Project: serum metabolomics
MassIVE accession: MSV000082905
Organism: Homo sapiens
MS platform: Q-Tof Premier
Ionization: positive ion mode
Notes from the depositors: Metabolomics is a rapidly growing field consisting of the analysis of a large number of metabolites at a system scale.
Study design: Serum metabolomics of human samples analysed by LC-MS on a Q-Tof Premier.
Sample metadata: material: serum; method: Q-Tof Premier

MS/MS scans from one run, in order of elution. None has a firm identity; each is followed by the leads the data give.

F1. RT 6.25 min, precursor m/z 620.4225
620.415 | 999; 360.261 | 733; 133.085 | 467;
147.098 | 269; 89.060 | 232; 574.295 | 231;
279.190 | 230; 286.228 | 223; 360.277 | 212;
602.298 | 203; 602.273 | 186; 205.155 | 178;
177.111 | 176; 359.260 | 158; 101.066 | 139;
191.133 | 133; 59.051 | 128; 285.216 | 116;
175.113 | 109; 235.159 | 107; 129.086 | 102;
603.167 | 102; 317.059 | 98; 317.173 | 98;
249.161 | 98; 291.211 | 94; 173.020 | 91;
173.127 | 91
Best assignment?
Low-mass fragments fit 89.060 C4H9O2+, 59.051 C3H7O+. Often a marker: 89.060 (polyethylene glycol unit); isomers are possible. Formula: undetermined. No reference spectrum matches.

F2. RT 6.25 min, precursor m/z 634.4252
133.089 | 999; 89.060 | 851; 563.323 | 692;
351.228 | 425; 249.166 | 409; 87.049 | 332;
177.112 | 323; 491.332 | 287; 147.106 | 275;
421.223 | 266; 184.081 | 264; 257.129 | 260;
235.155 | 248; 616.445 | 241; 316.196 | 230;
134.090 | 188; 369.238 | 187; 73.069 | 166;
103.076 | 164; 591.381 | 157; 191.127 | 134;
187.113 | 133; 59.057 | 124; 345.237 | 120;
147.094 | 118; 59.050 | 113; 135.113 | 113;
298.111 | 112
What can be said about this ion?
Low-mass fragments fit 135.113 C5H15N2O2+, 89.060 C4H9O2+, 59.050 C3H7O+. Often a marker: 89.060 (polyethylene glycol unit); isomers are possible. Formula: undetermined. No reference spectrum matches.

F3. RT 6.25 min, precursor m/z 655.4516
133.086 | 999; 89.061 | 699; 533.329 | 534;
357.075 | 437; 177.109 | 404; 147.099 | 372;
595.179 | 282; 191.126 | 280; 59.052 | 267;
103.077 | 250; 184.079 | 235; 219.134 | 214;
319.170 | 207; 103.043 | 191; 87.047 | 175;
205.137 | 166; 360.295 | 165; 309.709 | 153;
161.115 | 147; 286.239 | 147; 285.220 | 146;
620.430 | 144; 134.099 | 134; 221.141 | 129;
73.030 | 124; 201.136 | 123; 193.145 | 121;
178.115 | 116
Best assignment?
Low-mass fragments fit 103.077 C5H11O2+, 89.061 C4H9O2+, 73.030 C3H5O2+. Often a marker: 89.061 (polyethylene glycol unit); isomers are possible. Formula: undetermined. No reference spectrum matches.

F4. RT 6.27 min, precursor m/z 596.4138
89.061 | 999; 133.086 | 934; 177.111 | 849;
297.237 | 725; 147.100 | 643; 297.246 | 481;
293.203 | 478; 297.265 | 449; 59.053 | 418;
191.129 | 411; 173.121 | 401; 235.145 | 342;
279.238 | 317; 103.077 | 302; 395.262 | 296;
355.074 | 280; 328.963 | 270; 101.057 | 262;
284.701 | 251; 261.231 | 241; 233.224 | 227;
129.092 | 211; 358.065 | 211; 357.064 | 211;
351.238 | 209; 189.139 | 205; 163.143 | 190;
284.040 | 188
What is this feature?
Low-mass fragments fit 103.077 C5H11O2+, 89.061 C4H9O2+. Often a marker: 89.061 (polyethylene glycol unit); isomers are possible. Formula: undetermined. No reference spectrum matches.

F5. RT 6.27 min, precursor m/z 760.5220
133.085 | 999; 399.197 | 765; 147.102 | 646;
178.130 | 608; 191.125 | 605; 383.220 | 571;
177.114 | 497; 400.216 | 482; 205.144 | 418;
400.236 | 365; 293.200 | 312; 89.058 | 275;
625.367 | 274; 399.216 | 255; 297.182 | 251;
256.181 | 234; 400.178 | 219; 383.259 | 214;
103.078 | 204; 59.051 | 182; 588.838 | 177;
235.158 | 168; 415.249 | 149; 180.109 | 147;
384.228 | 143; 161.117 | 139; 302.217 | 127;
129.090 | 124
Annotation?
Ion formula probably C40H74NO12+.
Peak assignments: 133.085 C6H13O3+; 147.102 C7H15O3+; 161.117 C8H17O3+; 177.114 C8H17O4+; 205.144 C10H21O4+; 383.220 C24H31O4+; 383.259 C25H35O3+; 399.197 C27H27O3+; 399.216 C24H31O5+; 400.178 C22H26NO6+; 400.216 C23H30NO5+; 400.236 C20H34NO7+; 415.249 C25H35O5+

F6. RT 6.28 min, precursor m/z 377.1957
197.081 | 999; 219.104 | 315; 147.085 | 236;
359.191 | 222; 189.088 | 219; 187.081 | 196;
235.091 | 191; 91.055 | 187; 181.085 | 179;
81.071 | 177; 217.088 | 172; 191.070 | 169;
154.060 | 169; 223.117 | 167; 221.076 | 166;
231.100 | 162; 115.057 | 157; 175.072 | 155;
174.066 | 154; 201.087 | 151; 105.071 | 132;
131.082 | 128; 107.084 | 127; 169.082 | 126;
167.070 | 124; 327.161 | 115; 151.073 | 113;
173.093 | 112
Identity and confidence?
Ion formula probably C21H29O6+.

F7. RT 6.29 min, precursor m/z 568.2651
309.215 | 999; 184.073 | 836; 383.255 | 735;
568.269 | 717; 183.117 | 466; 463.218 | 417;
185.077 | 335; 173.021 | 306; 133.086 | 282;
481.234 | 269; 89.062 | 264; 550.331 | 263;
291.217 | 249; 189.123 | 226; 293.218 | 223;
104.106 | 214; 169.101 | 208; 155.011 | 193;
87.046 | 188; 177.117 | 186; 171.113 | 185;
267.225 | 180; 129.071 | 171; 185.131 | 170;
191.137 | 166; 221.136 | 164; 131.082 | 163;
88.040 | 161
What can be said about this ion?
Low-mass fragments fit 129.071 C10H9+, 104.106 C5H14NO+, 88.040 C3H6NO2+. Often a marker: 104.106 (choline); isomers are possible. Formula: undetermined. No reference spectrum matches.

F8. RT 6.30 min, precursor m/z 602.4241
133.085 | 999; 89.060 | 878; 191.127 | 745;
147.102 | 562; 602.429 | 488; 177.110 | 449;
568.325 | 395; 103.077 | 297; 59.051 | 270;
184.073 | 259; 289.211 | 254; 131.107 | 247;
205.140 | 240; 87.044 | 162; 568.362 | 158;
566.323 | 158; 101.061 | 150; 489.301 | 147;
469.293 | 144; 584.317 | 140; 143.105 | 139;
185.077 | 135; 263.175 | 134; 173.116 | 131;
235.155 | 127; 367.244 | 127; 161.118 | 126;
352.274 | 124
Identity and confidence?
Low-mass fragments fit 89.060 C4H9O2+, 87.044 C4H7O2+. Often a marker: 89.060 (polyethylene glycol unit); isomers are possible. Formula: undetermined. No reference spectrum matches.

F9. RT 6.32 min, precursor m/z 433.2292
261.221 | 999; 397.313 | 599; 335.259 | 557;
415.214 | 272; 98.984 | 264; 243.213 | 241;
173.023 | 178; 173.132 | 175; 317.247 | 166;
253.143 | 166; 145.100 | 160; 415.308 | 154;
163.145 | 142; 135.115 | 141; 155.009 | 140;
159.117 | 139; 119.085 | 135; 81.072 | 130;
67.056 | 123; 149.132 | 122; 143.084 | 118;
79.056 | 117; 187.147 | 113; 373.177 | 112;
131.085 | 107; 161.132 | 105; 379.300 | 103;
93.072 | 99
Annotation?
Low-mass fragments fit 159.117 C12H15+, 81.072 C6H9+, 67.056 C5H7+. Formula: undetermined. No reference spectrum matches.

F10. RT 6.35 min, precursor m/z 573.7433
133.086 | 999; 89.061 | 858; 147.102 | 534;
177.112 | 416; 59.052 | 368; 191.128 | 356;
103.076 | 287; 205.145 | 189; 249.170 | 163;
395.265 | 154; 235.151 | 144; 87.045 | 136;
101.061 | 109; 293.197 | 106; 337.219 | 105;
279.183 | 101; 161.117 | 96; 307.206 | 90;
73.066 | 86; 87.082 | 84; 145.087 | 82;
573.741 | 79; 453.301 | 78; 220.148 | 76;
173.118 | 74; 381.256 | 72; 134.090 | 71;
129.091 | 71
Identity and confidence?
Low-mass fragments fit 101.061 C5H9O2+, 89.061 C4H9O2+, 87.082 C5H11O+, 87.045 C4H7O2+, 73.066 C4H9O+. Often a marker: 89.061 (polyethylene glycol unit); isomers are possible. Formula: undetermined. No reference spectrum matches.

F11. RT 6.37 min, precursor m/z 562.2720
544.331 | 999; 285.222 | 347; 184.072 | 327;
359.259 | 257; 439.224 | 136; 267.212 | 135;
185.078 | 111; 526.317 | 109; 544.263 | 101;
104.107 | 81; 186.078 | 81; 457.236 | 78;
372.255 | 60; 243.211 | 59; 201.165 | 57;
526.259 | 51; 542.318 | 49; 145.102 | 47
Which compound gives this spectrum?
Ion formula probably C26H45NO10P+. This ion alone may not settle the call.

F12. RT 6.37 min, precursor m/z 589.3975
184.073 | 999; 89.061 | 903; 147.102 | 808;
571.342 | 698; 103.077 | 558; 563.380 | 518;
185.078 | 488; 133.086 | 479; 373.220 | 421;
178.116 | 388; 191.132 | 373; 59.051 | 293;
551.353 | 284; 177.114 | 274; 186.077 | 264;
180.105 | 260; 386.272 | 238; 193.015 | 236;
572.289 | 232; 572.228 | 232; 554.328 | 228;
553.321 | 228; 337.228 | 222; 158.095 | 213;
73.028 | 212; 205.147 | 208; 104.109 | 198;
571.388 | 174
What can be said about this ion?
Losses from the precursor: H2O to 571.388. Low-mass fragments fit 104.109 C5H14NO+, 89.061 C4H9O2+, 73.028 C3H5O2+. Often a marker: 104.109 (choline), 89.061 (polyethylene glycol unit); isomers are possible. Formula: undetermined. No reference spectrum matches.

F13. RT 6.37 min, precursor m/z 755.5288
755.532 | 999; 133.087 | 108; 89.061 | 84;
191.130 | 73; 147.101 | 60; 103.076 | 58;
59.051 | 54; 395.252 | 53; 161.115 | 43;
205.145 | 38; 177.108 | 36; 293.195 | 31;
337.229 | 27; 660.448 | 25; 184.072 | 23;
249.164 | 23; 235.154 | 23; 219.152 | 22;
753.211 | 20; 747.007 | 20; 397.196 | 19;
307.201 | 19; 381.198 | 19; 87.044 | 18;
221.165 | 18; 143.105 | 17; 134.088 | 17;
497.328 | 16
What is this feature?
Low-mass fragments fit 89.061 C4H9O2+, 87.044 C4H7O2+. Often a marker: 89.061 (polyethylene glycol unit); isomers are possible. Formula: undetermined. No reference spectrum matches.

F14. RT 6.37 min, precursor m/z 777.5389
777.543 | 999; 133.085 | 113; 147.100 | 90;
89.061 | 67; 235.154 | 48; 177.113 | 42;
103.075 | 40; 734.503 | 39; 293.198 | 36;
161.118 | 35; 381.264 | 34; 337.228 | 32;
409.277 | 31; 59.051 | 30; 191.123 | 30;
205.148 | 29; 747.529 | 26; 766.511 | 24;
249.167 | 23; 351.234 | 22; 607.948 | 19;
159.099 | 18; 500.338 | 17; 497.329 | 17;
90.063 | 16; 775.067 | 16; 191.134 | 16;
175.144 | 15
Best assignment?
Losses from the precursor: CH2O to 747.529. Low-mass fragments fit 89.061 C4H9O2+. Often a marker: 89.061 (polyethylene glycol unit); isomers are possible. Formula: undetermined. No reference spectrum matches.

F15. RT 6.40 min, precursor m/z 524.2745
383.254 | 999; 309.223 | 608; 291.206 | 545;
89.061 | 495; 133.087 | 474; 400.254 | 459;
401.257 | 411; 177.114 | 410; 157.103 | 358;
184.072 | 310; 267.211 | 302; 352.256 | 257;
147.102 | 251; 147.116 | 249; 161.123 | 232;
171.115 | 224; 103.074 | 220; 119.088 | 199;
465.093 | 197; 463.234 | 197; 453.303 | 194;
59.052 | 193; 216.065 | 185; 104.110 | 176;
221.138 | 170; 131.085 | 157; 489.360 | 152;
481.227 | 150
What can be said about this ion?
Ion formula probably C27H43NO7P+. This scan alone may not settle the call.
Peak assignments: 103.074 C5H11O2+; 131.085 C10H11+; 147.102 C7H15O3+; 309.223 C22H29O+

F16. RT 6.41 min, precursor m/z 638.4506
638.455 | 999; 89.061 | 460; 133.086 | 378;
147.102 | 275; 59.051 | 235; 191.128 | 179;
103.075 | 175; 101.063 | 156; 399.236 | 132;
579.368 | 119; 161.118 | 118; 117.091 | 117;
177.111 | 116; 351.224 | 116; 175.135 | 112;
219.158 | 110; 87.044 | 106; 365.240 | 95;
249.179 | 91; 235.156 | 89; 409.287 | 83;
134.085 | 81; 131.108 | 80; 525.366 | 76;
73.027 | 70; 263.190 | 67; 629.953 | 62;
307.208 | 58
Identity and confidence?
Low-mass fragments fit 131.108 C7H15O2+, 89.061 C4H9O2+, 87.044 C4H7O2+. Often a marker: 89.061 (polyethylene glycol unit); isomers are possible. Formula: undetermined. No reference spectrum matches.

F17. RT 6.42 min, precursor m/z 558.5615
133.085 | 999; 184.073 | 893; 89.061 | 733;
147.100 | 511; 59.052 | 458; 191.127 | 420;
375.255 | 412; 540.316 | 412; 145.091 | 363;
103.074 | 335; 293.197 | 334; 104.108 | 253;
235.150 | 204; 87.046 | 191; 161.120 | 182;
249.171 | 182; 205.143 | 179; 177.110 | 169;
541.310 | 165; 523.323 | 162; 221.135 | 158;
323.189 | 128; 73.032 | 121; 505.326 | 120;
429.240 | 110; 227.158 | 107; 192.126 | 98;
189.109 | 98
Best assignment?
Low-mass fragments fit 104.108 C5H14NO+, 89.061 C4H9O2+. Often a marker: 104.108 (choline), 89.061 (polyethylene glycol unit); isomers are possible. Formula: undetermined. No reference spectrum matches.

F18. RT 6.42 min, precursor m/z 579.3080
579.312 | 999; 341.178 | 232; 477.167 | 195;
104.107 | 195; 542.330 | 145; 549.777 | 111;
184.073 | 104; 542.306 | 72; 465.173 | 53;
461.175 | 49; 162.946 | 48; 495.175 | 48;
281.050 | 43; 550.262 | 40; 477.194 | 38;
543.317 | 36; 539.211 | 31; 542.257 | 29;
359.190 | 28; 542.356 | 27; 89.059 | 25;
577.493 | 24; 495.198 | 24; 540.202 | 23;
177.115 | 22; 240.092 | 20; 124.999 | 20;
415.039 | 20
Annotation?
Low-mass fragments fit 104.107 C5H14NO+, 89.059 C4H9O2+. Often a marker: 104.107 (choline); isomers are possible. Formula: undetermined. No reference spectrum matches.

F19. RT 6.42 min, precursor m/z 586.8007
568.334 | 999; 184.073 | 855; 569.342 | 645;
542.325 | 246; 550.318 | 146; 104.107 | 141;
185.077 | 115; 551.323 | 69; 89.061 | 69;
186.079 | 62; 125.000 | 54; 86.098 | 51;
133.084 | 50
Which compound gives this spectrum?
Low-mass fragments fit 104.107 C5H14NO+, 89.061 C4H9O2+, 86.098 C5H12N+. Formula: undetermined. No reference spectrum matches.
